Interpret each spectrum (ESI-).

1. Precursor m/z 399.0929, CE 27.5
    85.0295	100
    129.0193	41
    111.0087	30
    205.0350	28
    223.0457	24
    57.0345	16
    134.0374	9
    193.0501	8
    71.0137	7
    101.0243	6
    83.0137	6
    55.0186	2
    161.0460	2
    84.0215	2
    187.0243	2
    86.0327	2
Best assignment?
Tentatively COc1cc(C=CC(=O)OC(C(=O)O)C(O)C(OC)C(O)C(=O)O)ccc1O or a related isomer (C17H20O11, [M-H]-). Confidence 0.52.
Assigned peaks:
57.0345 C3H5O-
71.0137 C3H3O2-
83.0137 C4H3O2-
85.0295 C4H5O2-
101.0243 C4H5O3-
111.0087 C5H3O3-
129.0193 C5H5O4-
193.0501 C10H9O4-
205.0350 C7H9O7-
223.0457 C7H11O8-
Chance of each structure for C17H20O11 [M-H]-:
COc1cc(C=CC(=O)OC(C(=O)O)C(O)C(OC)C(O)C(=O)O)ccc1O (0.23)
other (0.77)

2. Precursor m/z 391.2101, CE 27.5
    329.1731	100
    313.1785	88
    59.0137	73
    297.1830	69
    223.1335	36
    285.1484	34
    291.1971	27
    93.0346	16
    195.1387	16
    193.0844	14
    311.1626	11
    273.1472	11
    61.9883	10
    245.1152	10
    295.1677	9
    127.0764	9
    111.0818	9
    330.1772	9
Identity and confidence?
Low-mass fragments fit 127.0764 C7H11O2-, 111.0818 C7H11O-, 93.0346 C6H5O-, 59.0137 C2H3O2-.

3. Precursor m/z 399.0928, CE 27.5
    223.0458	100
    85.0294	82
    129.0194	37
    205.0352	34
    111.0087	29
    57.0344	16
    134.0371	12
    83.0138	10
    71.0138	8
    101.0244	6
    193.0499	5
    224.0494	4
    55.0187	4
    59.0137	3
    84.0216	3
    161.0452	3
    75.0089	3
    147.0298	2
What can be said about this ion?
Tentatively COc1cc(C=CC(=O)OC(C(=O)O)C(O)C(OC)C(O)C(=O)O)ccc1O or a related isomer (C17H20O11, [M-H]-). Confidence 0.52.
Assigned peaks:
55.0187 C3H3O-
57.0344 C3H5O-
71.0138 C3H3O2-
83.0138 C4H3O2-
85.0294 C4H5O2-
101.0244 C4H5O3-
111.0087 C5H3O3-
129.0194 C5H5O4-
134.0371 C8H6O2-•
205.0352 C7H9O7-
223.0458 C7H11O8-
Chance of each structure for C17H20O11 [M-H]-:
COc1cc(C=CC(=O)OC(C(=O)O)C(O)C(OC)C(O)C(=O)O)ccc1O (0.23)
other (0.77)

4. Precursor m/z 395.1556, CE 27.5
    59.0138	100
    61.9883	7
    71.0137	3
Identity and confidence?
Best ion formula, uncertain: C16H27O11-. Confidence 0.53.
Assigned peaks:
59.0138 C2H3O2-

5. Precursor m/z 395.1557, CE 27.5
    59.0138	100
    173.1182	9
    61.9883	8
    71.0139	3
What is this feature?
Best ion formula, uncertain: C16H27O11-. Confidence 0.53.
Assigned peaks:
59.0138 C2H3O2-
173.1182 C9H17O3-

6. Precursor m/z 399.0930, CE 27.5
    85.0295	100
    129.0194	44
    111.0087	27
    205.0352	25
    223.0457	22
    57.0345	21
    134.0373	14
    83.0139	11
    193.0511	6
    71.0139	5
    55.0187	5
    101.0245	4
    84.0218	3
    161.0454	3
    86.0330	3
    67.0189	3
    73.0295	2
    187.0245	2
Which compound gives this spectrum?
Tentatively COc1cc(C=CC(=O)OC(C(=O)O)C(O)C(OC)C(O)C(=O)O)ccc1O or a related isomer (C17H20O11, [M-H]-). Confidence 0.52.
Assigned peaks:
55.0187 C3H3O-
57.0345 C3H5O-
71.0139 C3H3O2-
83.0139 C4H3O2-
85.0295 C4H5O2-
101.0245 C4H5O3-
111.0087 C5H3O3-
129.0194 C5H5O4-
134.0373 C8H6O2-•
193.0511 C10H9O4-
205.0352 C7H9O7-
223.0457 C7H11O8-
Chance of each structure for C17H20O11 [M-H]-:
COc1cc(C=CC(=O)OC(C(=O)O)C(O)C(OC)C(O)C(=O)O)ccc1O (0.23)
other (0.77)

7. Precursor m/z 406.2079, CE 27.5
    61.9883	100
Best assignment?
Best ion formula, uncertain: C18H32NO9-. Confidence 0.81.

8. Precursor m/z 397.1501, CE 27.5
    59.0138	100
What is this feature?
Likely formula C19H26O9 ([M-H]-, ion C19H25O9-). Confidence 0.81.
Assigned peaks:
59.0138 C2H3O2-

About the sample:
Source given for the study: Robinia pseudoacacia
Acquired on: Q Exactive
Title: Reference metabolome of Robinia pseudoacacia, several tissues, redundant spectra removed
